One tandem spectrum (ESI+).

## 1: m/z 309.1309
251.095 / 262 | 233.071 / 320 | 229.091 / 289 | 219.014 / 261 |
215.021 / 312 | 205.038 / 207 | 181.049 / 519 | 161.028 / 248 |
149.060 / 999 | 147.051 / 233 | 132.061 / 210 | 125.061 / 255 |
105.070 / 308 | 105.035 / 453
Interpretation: Fragments with one fitting formula: 105.070 C8H9+. It comes off at 3.6 min.

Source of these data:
Organism: Homo sapiens
Instrument: maXis
Study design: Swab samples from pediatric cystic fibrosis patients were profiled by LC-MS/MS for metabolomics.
Clinical group: pediatric cystic fibrosis
Method: maXis LC-MS/MS
Data set: Pediatric CF samples
MassIVE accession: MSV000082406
